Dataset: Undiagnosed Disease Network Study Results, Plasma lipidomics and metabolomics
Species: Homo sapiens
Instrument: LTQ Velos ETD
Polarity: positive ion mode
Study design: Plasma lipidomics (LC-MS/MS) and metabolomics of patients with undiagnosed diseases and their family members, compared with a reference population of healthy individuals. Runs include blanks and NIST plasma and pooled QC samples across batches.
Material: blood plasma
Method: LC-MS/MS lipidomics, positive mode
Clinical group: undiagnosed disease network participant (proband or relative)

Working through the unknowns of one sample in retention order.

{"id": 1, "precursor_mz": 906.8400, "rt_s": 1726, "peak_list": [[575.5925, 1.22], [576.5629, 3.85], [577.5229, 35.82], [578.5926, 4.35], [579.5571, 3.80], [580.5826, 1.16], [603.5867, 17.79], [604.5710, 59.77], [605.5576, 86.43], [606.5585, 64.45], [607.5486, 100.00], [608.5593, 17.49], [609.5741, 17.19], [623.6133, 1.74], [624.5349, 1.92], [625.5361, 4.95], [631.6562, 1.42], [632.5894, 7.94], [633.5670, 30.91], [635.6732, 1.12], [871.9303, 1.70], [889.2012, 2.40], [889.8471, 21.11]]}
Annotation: Ion formula probably C57H110NO6+. The selected precursor is its M+2 isotope peak.

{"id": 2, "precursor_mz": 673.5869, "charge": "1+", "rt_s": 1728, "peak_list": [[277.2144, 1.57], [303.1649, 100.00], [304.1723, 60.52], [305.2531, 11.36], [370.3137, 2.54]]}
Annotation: Composition C45H78NaO2+; not identified further. A better scan would help confirm this.

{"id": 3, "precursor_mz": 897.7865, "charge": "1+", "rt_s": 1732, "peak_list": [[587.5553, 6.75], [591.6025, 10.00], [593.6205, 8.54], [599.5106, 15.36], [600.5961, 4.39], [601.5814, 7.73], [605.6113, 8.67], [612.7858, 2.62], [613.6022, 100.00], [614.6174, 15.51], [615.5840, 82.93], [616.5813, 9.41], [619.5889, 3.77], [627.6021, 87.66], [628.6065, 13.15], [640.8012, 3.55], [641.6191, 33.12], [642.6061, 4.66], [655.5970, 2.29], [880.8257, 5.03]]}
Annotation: Ion formula probably C56H106NaO6+. A better scan would help confirm this.

{"id": 4, "precursor_mz": 699.6035, "charge": "1+", "rt_s": 1732, "peak_list": [[95.0854, 1.44], [109.1012, 1.09], [121.1008, 1.13], [135.1169, 2.49], [147.1168, 3.96, "C11H15+"], [149.1326, 1.96], [161.1325, 3.82, "C12H17+"], [175.1484, 2.23], [189.1632, 0.94], [203.1799, 0.88], [215.1796, 0.93], [243.2113, 0.95], [257.2268, 1.05], [303.2295, 87.50, "C18H32NaO2+"], [329.2449, 1.45], [397.3827, 13.10, "C29H49+"], [699.6042, 100.00, "C47H80NaO2+ (precursor)"]]}
Annotation: [M+Na]+ of C47H80O2; probably SE 29:1/18:2, CCCCCC=CCC=CCCCCCCCC(=O)OC1CCC2(C)C(=CCC3C2CCC2(C)C(C(C)CCC(CC)C(C)C)CCC32)C1 or a near isomer. Likely class: Steroids and steroid derivatives.
Ranked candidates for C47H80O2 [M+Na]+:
SE 29:1/18:2, CCCCCC=CCC=CCCCCCCCC(=O)OC1CCC2(C)C(=CCC3C2CCC2(C)C(C(C)CCC(CC)C(C)C)CCC32)C1 0.80
none of these 0.20

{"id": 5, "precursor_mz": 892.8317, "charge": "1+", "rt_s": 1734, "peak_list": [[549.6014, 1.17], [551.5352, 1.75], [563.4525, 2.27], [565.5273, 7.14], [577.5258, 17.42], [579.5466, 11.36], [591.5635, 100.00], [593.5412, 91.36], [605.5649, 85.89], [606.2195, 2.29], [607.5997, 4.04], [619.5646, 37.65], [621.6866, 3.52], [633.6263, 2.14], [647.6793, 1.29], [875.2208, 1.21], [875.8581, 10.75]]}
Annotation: Ion formula probably C56H110NO6+. A better scan would help confirm this.

{"id": 6, "precursor_mz": 671.5723, "charge": "1+", "rt_s": 1736, "peak_list": [[95.0853, 1.30], [109.1012, 2.25], [121.1014, 0.94], [123.1169, 1.34], [135.1168, 2.11], [147.1168, 4.82, "C11H15+"], [149.1325, 3.00], [161.1325, 4.47, "C12H17+"], [163.1486, 1.00], [175.1483, 2.32], [189.1636, 0.95], [203.1805, 1.12], [215.1785, 1.45], [219.2110, 1.13], [243.2114, 1.49], [257.2261, 0.96], [303.2294, 90.77, "C18H32NaO2+"], [369.3513, 16.21, "C27H45+"], [671.5735, 100.00, "C45H76NaO2+ (precursor)"]]}
Annotation: Tentatively the lipid CE 18:2 (C45H76O2, [M+Na]+).

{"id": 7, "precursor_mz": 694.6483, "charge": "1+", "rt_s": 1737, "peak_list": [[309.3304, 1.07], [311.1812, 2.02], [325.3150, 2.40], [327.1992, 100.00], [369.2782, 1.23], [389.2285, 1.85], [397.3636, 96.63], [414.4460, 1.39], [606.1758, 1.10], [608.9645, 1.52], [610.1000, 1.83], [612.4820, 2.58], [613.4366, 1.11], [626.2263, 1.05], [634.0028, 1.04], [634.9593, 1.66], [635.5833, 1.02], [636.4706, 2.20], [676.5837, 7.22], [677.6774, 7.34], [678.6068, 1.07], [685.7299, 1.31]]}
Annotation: Ion formula probably C47H84NO2+. A better scan would help confirm this.

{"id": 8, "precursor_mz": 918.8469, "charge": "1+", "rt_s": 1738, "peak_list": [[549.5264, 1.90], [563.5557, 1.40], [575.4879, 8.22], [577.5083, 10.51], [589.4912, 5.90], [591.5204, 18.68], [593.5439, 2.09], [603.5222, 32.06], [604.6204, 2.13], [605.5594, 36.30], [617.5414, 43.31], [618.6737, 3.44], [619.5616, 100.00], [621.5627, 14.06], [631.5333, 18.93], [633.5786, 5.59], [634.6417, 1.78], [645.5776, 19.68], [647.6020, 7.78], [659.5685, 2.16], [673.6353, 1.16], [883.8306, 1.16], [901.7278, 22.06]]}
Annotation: Composition C58H112NO6+; not identified further.

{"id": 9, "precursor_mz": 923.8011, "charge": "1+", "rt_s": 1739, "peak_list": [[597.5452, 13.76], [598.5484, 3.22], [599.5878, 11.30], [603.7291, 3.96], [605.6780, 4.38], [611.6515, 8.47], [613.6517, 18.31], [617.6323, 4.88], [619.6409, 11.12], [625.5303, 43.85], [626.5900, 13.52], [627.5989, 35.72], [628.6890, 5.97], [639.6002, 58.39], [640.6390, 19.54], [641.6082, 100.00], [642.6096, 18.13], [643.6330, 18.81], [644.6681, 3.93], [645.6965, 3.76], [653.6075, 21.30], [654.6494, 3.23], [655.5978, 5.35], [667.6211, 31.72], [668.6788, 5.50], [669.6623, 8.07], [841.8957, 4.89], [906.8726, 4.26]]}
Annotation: Ion formula probably C60H107O6+. A better scan would help confirm this.

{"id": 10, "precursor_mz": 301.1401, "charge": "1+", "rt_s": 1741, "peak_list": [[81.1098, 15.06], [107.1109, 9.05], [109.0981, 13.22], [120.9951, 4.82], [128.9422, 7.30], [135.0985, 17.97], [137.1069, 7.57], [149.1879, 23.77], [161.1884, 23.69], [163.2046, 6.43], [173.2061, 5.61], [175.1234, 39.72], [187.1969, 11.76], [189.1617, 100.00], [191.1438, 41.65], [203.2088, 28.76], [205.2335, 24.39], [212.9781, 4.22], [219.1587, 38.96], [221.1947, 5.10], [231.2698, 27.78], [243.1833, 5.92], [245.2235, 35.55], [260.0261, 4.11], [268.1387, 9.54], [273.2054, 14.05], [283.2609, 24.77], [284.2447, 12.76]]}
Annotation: Ion formula probably C16H22NaO4+. Much of the strong signal is not assigned to this ion.

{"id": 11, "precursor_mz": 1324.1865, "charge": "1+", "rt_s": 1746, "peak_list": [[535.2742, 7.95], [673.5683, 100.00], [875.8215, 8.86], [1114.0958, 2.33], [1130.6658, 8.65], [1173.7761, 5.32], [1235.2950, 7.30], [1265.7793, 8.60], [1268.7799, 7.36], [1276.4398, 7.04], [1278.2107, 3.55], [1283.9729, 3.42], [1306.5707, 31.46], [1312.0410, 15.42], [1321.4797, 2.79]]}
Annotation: Composition C90H156NaO4+; not identified further. This ion alone may not settle the call. Much of the strong signal is not assigned to this ion.

{"id": 12, "precursor_mz": 1019.9487, "charge": "1+", "rt_s": 1747, "peak_list": [[95.0853, 13.26, "C7H11+"], [107.0850, 5.53, "C8H11+"], [109.1009, 9.79, "C8H13+"], [119.0855, 4.39, "C9H11+"], [121.1010, 4.78, "C9H13+"], [123.1171, 6.16, "C9H15+"], [135.1169, 13.40, "C10H15+"], [147.1168, 14.51, "C11H15+"], [149.1326, 10.97, "C11H17+"], [161.1323, 15.41, "C12H17+"], [163.1470, 5.11, "C12H19+"], [175.1481, 9.22, "C13H19+"], [201.1646, 4.37], [203.1790, 5.08, "C15H23+"], [215.1795, 6.14, "C16H23+"], [243.2102, 4.60, "C18H27+"], [247.2406, 4.89], [257.2264, 5.12, "C19H29+"], [287.2732, 5.80, "C21H35+"], [369.3514, 42.97, "C27H45+"], [649.5825, 4.50], [689.6217, 8.20, "C48H81O2+"], [697.6597, 5.31], [731.6682, 5.78, "C51H87O2+"], [737.6956, 12.23, "C54H89+"], [743.6705, 4.86, "C52H87O2+"], [757.6888, 4.66], [1019.9509, 100.00, "C72H123O2+ (precursor)"]]}
Annotation: Likely formula C72H122O2 ([M+H]+, ion C72H123O2+). A better scan would help confirm this.
Ranked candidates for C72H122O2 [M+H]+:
CC(C)CCCC(C)C1CCC2C3CC=C4CC(CCCCCCCCC=CCCCCCCCC(=O)OC5CCC6(C)C(=CCC7C6CCC6(C)C(C(C)CCCC(C)C)CCC76)C5)CCC4(C)C3CCC12C 0.25
none of these 0.75

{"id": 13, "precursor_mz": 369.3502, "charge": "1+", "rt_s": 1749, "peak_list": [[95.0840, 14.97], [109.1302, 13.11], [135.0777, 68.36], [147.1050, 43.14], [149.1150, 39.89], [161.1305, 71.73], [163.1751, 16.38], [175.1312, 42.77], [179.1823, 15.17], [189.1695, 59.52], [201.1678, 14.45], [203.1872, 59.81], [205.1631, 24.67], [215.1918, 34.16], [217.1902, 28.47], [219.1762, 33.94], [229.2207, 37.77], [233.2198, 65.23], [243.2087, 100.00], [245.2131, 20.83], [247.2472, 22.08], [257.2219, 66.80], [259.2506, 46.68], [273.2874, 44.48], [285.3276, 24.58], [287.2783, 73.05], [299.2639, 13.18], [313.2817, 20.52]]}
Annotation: Ion formula probably C27H45+. A better scan would help confirm this. Much of the strong signal is not assigned to this ion.

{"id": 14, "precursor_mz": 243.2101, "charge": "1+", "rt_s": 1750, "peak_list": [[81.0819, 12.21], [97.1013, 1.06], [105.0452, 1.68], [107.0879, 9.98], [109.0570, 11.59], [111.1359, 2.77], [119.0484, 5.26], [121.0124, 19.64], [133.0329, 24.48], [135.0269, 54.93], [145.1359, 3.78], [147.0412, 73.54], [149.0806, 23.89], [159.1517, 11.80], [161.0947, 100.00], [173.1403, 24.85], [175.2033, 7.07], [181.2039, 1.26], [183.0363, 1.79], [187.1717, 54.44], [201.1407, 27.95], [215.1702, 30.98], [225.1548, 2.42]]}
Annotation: Composition C18H27+; not identified further. A better scan would help confirm this. Much of the strong signal is not assigned to this ion.

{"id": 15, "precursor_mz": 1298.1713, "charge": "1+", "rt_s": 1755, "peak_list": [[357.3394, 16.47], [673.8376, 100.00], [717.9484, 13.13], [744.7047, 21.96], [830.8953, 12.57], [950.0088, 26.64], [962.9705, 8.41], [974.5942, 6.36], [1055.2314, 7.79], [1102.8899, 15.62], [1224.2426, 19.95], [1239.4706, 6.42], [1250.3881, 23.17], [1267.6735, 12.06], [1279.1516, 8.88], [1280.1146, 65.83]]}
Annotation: Composition C90H153O4+; not identified further. This ion alone may not settle the call.

{"id": 16, "precursor_mz": 911.8012, "charge": "1+", "rt_s": 1755, "peak_list": [[95.0853, 1.30, "C7H11+"], [97.1010, 0.69, "C7H13+"], [109.1010, 1.03, "C8H13+"], [123.1170, 0.76, "C9H15+"], [265.2527, 1.10, "C18H33O+"], [267.2685, 1.01, "C18H35O+"], [577.5193, 2.04, "C37H69O4+"], [579.5335, 0.74], [599.5020, 2.15, "C37H68NaO4+"], [605.5500, 15.47], [606.5540, 3.19], [607.5665, 7.83, "C39H75O4+"], [608.5701, 1.89], [627.5322, 15.99, "C39H72NaO4+"], [628.5360, 3.44], [629.5475, 7.35], [630.5526, 1.52], [633.5815, 2.47, "C41H77O4+"], [634.5842, 0.55], [655.5632, 2.57, "C41H76NaO4+"], [656.5684, 0.72], [911.8032, 100.00, "C57H108NaO6+ (precursor)"]]}
Annotation: Likely formula C57H108O6 ([M+Na]+, ion C57H108NaO6+). Likely class: Glycerolipids.

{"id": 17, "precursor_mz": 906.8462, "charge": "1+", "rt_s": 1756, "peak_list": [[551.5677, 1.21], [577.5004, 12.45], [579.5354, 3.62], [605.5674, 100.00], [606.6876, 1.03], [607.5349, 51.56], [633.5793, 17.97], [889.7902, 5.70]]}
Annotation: Composition C57H112NO6+; not identified further.

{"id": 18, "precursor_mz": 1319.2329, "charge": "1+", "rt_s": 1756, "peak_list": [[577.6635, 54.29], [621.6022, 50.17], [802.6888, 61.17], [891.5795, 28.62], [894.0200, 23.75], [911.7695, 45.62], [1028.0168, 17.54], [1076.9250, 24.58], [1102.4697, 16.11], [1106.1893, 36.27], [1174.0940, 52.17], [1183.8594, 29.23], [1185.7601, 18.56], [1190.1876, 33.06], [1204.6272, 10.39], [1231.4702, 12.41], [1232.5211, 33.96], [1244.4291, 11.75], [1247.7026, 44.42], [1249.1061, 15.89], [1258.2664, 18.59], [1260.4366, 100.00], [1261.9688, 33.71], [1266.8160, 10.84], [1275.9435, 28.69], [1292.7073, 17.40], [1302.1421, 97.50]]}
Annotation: Ion formula probably C90H160NO4+. This ion alone may not settle the call.

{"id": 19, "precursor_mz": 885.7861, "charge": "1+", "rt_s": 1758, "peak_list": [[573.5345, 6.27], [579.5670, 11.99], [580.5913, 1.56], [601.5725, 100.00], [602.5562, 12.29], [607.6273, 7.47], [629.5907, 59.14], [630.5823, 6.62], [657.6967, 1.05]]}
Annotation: Composition C55H106NaO6+; not identified further. A better scan would help confirm this.
